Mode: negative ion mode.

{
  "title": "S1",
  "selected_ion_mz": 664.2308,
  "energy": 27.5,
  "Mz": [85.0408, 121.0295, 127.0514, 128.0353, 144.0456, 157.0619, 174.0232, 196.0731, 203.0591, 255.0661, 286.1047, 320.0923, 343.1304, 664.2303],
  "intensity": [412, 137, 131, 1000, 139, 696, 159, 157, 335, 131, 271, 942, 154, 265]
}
Fragments with one fitting formula: 157.0619 C6H9N2O3-, 128.0353 C5H6NO3-, 85.0408 C3H5N2O-. Formula: undetermined. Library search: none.

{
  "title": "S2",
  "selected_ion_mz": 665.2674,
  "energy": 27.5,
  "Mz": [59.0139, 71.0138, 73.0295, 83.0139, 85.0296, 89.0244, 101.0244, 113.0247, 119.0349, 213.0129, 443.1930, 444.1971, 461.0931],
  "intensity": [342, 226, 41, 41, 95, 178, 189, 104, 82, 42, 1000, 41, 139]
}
Fragments with one fitting formula: 101.0244 C4H5O3-, 71.0138 C3H3O2-, 59.0139 C2H3O2-. Tentative formulas, best first: C30H41N4O13-, score 0.12. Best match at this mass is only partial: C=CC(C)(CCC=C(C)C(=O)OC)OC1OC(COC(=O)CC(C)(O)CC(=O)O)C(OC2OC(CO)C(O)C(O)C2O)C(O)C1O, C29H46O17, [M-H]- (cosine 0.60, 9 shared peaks).

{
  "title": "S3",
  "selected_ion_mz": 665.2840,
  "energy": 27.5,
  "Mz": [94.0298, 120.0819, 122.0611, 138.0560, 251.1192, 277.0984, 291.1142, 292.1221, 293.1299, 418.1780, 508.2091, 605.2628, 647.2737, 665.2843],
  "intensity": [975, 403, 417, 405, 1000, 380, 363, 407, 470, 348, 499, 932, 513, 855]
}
Precursor loses H2O to 647.2737, C2H4O2 to 605.2628. Fragments with one fitting formula: 138.0560 C7H8NO2-, 122.0611 C7H8NO-, 94.0298 C5H4NO-. Tentative formulas, best first: C39H41N2O8-, score 0.11. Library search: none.

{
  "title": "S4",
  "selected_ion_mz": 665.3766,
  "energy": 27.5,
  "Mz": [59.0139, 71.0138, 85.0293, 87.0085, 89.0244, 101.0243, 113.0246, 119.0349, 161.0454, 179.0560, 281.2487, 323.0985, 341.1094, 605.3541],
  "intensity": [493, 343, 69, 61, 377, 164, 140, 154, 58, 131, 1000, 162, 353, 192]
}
Precursor loses C2H4O2 to 605.3541. Tentative composition C32H57O14-. (p = 0.70).
Ranked candidates for C30H54O12 [M+CH3COO]-: CCCCCCCCC=CCCCCCCCC(=O)OCC1OC(OC2(CO)OC(CO)C(O)C2O)C(O)C(O)C1O (0.07); CCCCCCCCC=CCCCCCCCC(=O)OCC1OC(OC2OC(CO)C(O)C(O)C2O)C(O)C(O)C1O (0.05); CCCCCCCCC=CCCCCCCCC(=O)OCC1OC(CO)(OC2OC(CO)C(O)C(O)C2O)C(O)C1O (0.03); CCCCCCCCC=CCCCCCCCC(=O)OCC1(OC2OC(CO)C(O)C(O)C2O)OC(CO)C(O)C1O (0.03); not listed (0.82)

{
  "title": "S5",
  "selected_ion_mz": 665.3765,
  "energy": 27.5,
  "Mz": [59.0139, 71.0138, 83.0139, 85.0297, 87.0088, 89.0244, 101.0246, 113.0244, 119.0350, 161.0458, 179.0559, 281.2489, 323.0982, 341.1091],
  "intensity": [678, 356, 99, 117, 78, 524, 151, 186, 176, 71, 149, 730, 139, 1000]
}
Tentative composition C32H57O14-. (p = 0.70).
Ranked candidates for C30H54O12 [M+CH3COO]-: CCCCCCCCC=CCCCCCCCC(=O)OCC1OC(OC2(CO)OC(CO)C(O)C2O)C(O)C(O)C1O (0.07); CCCCCCCCC=CCCCCCCCC(=O)OCC1OC(OC2OC(CO)C(O)C(O)C2O)C(O)C(O)C1O (0.05); CCCCCCCCC=CCCCCCCCC(=O)OCC1OC(CO)(OC2OC(CO)C(O)C(O)C2O)C(O)C1O (0.03); CCCCCCCCC=CCCCCCCCC(=O)OCC1(OC2OC(CO)C(O)C(O)C2O)OC(CO)C(O)C1O (0.03); not listed (0.82)

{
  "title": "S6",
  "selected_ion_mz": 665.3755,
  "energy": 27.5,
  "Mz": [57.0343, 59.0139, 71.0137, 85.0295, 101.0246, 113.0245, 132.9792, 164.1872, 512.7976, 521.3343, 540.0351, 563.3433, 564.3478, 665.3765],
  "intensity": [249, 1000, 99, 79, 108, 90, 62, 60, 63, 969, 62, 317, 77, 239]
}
Tentative composition C32H57O14-. (p = 0.79).

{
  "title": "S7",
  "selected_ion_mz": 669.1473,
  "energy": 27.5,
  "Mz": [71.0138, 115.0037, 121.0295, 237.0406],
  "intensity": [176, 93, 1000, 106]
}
Fragments with one fitting formula: 115.0037 C4H3O4-, 71.0138 C3H3O2-. Tentative formulas, best first: C32H29O16-, score 0.64; C20H33N2O23-, score 0.34. The first would be C32H30O16 as [M-H]-. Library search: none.

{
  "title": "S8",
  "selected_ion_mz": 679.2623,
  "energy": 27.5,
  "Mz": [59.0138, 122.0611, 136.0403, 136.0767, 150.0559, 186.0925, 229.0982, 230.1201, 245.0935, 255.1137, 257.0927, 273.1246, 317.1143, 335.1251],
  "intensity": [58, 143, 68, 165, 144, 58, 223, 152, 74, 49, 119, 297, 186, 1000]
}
Fragments with one fitting formula: 136.0767 C8H10NO-, 122.0611 C7H8NO-, 59.0138 C2H3O2-. Formula: undetermined. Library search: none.

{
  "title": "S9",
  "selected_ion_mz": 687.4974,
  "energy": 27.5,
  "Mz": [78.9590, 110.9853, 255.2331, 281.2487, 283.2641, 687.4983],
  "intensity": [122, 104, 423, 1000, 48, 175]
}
[M-H]- of C38H73O8P; a weak lead is CCCCCCC=CCCCCCCCCCC(=O)OC(COC(=O)CCCCCCCCCCCCCCC)COP(=O)(O)OC or something close to it. Class: Glycerophospholipids. (p = 0.57).
Ranked candidates for C38H73O8P [M-H]-: CCCCCCC=CCCCCCCCCCC(=O)OC(COC(=O)CCCCCCCCCCCCCCC)COP(=O)(O)OC (0.57); CCCCCCCCC=CCCCCCCCC(=O)OCC(COP(=O)(O)OC)OC(=O)CCCCCCCCCCCCCCC (in silico) (0.05); not listed (0.38)

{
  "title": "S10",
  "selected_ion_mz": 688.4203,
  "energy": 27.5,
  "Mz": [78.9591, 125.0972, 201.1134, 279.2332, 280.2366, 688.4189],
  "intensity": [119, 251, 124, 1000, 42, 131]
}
Tentative composition C35H63NO10P-.

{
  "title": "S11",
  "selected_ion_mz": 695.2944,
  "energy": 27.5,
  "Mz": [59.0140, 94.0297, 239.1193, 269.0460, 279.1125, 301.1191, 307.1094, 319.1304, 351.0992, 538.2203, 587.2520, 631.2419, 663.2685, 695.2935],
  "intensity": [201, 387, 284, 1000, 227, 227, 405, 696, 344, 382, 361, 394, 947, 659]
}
Precursor loses CH4O to 663.2685. Fragments with one fitting formula: 94.0297 C5H4NO-, 59.0140 C2H3O2-. Formula: undetermined. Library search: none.

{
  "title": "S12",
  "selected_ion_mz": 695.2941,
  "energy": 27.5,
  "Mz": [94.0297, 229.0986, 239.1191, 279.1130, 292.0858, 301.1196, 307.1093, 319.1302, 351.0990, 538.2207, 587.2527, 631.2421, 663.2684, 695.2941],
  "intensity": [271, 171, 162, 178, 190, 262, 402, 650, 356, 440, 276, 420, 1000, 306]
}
Precursor loses CH4O to 663.2684. Fragments with one fitting formula: 94.0297 C5H4NO-. Formula: undetermined. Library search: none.

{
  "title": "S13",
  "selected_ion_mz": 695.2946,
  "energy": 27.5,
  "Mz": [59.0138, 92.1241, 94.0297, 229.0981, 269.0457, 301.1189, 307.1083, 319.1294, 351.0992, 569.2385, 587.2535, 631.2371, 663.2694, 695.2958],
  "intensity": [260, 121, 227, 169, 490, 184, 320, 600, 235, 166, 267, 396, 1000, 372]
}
Precursor loses CH4O to 663.2694. Fragments with one fitting formula: 94.0297 C5H4NO-, 59.0138 C2H3O2-. Formula: undetermined. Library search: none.

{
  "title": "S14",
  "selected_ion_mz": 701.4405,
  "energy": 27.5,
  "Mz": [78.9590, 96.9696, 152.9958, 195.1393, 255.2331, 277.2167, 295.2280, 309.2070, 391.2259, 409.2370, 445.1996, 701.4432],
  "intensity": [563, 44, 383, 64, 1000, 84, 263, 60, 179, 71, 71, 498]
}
Ion C37H66O10P-, likely [M-H]- of C37H67O10P; structure open. Class: Glycerophospholipids. (p = 0.80).

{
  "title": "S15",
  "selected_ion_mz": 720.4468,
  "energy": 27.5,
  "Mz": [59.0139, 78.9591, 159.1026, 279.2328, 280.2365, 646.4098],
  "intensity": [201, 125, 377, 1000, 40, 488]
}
Fragments with one fitting formula: 159.1026 C8H15O3-, 59.0139 C2H3O2-. Tentative formulas, best first: C36H67NO11P-, score 0.63. The first would be C36H68NO11P as [M-H]-. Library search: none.

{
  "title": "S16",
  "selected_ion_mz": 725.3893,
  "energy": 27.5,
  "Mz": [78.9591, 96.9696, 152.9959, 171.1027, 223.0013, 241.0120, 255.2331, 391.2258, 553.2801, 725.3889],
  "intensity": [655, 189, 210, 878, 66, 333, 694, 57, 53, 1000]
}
Tentatively the lipid PI 25:1;O (C34H63O14P, [M-H]-). (p = 0.55).

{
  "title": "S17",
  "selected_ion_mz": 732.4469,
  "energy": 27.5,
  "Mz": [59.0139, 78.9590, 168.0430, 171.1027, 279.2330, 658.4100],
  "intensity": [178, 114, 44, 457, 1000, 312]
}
Fragments with one fitting formula: 171.1027 C9H15O3-, 59.0139 C2H3O2-. Tentative formulas, best first: C37H67NO11P-, score 0.64. The first would be C37H68NO11P as [M-H]-. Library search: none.

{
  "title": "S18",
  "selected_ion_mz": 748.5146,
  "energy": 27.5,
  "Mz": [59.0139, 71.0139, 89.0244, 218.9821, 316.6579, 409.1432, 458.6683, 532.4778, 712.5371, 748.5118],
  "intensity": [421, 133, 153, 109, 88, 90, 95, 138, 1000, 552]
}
Precursor loses HCl to 712.5371. Fragments with one fitting formula: 89.0244 C3H5O3-, 71.0139 C3H3O2-, 59.0139 C2H3O2-. Formula: undetermined. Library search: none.

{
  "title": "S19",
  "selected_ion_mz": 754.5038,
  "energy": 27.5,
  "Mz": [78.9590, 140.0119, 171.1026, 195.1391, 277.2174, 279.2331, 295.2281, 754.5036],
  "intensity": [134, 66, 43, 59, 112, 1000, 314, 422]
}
Probably PE 36:4;O, C41H74NO9P, as [M-H]-. (p = 0.86).

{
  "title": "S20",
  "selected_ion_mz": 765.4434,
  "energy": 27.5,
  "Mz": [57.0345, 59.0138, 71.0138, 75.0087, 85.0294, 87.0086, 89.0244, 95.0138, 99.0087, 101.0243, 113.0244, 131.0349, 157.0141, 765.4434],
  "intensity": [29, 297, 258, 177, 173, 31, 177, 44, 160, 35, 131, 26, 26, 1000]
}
[M-H]- of C41H66O13; a weak lead is CC1(C)CC(O)C2(C)CCC3(C)C(=CCC4C5(C)CCC(OC6OC(C(=O)O)C(O)C(O)C6OC6OC(CO)C(O)C6O)C(C)(CO)C5CCC43C)C2C1 or something close to it. Class: Prenol lipids. (p = 0.51).

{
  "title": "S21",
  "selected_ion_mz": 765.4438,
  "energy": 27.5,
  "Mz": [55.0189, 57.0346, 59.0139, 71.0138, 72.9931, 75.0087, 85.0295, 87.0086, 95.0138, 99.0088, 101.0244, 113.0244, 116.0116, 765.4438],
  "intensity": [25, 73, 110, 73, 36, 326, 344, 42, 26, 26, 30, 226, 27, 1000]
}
[M-H]- of C41H66O13; a weak lead is CC1(C)CC(O)C2(C)CCC3(C)C(=CCC4C5(C)CCC(OC6OC(C(=O)O)C(O)C(O)C6OC6OC(CO)C(O)C6O)C(C)(CO)C5CCC43C)C2C1 or something close to it. Class: Prenol lipids. (p = 0.51).

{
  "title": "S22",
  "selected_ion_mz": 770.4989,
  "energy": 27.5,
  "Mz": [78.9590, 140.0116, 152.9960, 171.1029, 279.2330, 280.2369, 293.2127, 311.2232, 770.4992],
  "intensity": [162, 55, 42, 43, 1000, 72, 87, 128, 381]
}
Tentatively the lipid PE 36:4;O2 (C41H74NO10P, [M-H]-). (p = 0.84).

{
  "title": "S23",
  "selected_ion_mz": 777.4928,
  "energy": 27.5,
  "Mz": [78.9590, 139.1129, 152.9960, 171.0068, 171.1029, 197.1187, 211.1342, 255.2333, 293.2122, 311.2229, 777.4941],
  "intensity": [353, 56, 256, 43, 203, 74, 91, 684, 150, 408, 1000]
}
Tentative composition C40H74O12P-.

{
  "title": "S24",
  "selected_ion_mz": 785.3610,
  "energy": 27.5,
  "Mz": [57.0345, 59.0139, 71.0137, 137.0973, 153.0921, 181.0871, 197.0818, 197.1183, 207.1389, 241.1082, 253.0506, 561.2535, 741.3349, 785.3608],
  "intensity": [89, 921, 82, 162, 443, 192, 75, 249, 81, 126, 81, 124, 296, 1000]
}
Tentative composition C38H57O17-. (p = 0.63).

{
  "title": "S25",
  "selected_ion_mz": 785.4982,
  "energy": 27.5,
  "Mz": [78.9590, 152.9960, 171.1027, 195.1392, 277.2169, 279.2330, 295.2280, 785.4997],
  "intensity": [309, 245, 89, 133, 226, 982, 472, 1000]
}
Tentative composition C42H74O11P-.

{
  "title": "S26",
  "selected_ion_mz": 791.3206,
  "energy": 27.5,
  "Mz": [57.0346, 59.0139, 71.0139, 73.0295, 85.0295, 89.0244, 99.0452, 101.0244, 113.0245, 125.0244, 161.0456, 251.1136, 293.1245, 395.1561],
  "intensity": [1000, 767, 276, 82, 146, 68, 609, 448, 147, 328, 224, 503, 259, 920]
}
The ion at 395.1561 would be the monomer if this is a proton-bound dimer. Fragments with one fitting formula: 99.0452 C5H7O2-, 59.0139 C2H3O2-, 57.0346 C3H5O-. Formula: undetermined. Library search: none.

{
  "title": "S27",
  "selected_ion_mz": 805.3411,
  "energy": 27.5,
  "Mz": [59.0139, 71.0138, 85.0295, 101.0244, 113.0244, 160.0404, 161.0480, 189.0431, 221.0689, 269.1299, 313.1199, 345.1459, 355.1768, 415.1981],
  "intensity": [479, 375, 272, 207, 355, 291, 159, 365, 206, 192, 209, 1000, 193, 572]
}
Fragments with one fitting formula: 113.0244 C5H5O3-, 71.0138 C3H3O2-, 59.0139 C2H3O2-. Formula: undetermined. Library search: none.

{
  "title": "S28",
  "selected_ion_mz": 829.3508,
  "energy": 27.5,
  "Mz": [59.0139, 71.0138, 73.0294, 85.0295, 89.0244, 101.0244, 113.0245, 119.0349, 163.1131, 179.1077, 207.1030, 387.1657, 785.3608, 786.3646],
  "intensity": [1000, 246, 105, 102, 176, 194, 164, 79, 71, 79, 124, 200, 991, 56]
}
Precursor loses CO2 to 785.3608. Ion C39H57O19-, likely [M-H]- of C39H58O19; structure open. (p = 0.88).

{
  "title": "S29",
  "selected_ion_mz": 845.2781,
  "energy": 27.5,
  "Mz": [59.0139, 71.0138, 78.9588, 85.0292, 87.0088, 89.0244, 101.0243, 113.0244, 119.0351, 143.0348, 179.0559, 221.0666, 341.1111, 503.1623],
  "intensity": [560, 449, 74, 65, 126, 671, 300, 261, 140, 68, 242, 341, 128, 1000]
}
Fragments with one fitting formula: 89.0244 C3H5O3-, 71.0138 C3H3O2-, 59.0139 C2H3O2-. Formula: undetermined. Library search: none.

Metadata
Species named by the depositors: Glycine max
Mass spectrometer: Q Exactive
Data set: Reference metabolome of Glycine max, several tissues, redundant spectra removed
